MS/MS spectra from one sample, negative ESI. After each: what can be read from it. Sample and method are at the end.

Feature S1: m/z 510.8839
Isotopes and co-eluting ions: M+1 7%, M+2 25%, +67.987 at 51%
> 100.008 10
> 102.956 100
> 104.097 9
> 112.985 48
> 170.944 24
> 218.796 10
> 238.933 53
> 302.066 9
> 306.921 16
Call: Reads as inorganic or metal-containing ion. Estimated probability 0.80. RT = 19.8 min Collision energy 25.

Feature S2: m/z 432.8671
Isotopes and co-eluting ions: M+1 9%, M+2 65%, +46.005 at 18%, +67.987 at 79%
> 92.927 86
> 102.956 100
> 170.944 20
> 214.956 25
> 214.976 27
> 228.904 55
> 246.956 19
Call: Reads as inorganic or metal-containing ion. Estimated probability 0.80. RT = 19.8 min Collision energy 25.

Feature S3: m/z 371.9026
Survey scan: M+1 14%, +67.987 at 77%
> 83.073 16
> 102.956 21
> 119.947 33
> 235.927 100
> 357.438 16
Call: Reads as inorganic or metal-containing ion. A better scan would help confirm this. Estimated probability 0.78. RT = 19.8 min Collision energy 25.

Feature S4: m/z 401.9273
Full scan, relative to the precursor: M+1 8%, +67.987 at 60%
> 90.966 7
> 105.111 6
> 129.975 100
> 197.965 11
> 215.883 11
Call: Reads as inorganic or metal-containing ion. Estimated probability 0.65. RT = 19.8 min Collision energy 25.

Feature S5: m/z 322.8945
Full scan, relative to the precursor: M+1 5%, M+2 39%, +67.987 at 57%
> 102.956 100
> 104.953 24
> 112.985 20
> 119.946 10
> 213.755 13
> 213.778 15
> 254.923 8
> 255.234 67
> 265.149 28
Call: Reads as inorganic or metal-containing ion. Estimated probability 0.80. RT = 19.8 min Collision energy 25.

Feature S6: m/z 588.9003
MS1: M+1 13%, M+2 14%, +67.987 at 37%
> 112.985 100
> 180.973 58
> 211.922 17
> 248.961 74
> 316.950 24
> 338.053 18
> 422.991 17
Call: Reads as inorganic or metal-containing ion. Estimated probability 0.80. RT = 19.8 min Collision energy 25.

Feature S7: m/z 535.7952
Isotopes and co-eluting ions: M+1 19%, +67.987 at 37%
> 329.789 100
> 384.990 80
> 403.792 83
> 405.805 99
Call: Reads as inorganic or metal-containing ion. Estimated probability 0.65. RT = 19.8 min Collision energy 25.

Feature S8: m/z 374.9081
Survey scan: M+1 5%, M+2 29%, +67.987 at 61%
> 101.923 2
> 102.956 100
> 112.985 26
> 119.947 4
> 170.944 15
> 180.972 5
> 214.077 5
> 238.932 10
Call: Probably not a sample metabolite as such: salt cluster ion, C5H5O10ClNa5-. Estimated probability 0.97. RT = 19.8 min Collision energy 25.

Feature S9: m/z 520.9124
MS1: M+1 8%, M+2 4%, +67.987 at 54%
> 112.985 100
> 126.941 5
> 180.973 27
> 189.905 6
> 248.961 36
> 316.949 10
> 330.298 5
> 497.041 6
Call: Reads as inorganic or metal-containing ion. Estimated probability 0.80. RT = 19.8 min Collision energy 25.

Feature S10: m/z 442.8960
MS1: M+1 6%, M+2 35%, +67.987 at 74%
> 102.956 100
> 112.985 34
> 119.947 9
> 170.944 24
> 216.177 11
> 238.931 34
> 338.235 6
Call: Reads as inorganic or metal-containing ion. Estimated probability 0.80. RT = 19.8 min Collision energy 25.

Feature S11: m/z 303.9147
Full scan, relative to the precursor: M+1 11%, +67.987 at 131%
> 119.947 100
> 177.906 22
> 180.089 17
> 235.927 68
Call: Reads as inorganic or metal-containing ion. Estimated probability 0.80. RT = 19.8 min Collision energy 25.

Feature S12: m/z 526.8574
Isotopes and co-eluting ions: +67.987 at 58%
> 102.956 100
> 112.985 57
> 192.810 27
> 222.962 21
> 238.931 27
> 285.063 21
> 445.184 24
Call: Reads as inorganic or metal-containing ion. A better scan would help confirm this. Estimated probability 0.78. RT = 19.8 min Collision energy 25.

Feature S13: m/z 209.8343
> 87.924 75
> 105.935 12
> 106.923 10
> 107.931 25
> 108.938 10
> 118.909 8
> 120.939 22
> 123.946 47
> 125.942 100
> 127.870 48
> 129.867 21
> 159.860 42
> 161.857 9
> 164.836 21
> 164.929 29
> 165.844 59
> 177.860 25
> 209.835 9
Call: Reads as inorganic or metal-containing ion. Estimated probability 0.80. The spectrum may be mixed. RT = 19.8 min Collision energy 25.

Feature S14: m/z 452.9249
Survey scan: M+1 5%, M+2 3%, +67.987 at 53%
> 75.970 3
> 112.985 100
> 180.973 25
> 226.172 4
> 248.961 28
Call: Reads as inorganic or metal-containing ion. Estimated probability 0.80. RT = 19.8 min Collision energy 25.

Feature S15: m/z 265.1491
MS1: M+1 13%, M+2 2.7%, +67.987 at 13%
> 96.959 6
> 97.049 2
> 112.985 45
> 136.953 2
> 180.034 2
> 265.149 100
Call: Reads as inorganic or metal-containing ion. Estimated probability 0.80. RT = 19.8 min Collision energy 25.

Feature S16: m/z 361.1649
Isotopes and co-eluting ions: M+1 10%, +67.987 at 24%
> 89.024 28 C3H5O3-
> 112.985 25 C2H2NaO4-
> 157.012 99 C4H6NaO5-
> 221.155 54 C14H21O2-
> 236.106 100 C13H16O4-•
> 293.177 77 C17H25O4-
> 361.162 17 C18H26NaO6- precursor
Call: Likely formula C17H26O4 ([M-H+HCOONa]-, ion C18H26NaO6-). Another ion of the same compound would help confirm this. Estimated probability 0.87. RT = 19.9 min Collision energy 25.

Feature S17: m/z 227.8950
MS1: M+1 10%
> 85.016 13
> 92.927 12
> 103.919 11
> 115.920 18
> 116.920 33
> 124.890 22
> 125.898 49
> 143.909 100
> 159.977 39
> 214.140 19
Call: Reads as inorganic or metal-containing ion. Estimated probability 0.80. RT = 19.9 min Collision energy 25.

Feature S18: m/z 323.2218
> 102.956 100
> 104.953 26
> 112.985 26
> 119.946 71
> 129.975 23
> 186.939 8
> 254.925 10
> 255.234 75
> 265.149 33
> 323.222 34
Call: Best ion formula, uncertain: C17H32NaO4-. Another ion of the same compound would help confirm this. Some main peaks are unassigned, so the spectrum may be mixed. The spectrum may be mixed. RT = 19.9 min Collision energy 25.

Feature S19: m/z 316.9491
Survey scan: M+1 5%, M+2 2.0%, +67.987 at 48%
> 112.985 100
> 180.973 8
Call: Probably not a sample metabolite as such: salt cluster ion, C5HO6F6Na2-. A better scan would help confirm this. Estimated probability 0.93. RT = 19.9 min Collision energy 25.

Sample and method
Organism: Homo sapiens
Instrument: ABI Sciex 6600 TripleTOF
Sample metadata: genotype: circLARP2 knockout; material: Cultured cells; strain: PLC/PRF/5 (PLC) hepatocellular carcinoma cell line; chromatography: HILIC; ACQUITY UPLC BEH Amide (100 x 2.1mm,1.7um)
Project: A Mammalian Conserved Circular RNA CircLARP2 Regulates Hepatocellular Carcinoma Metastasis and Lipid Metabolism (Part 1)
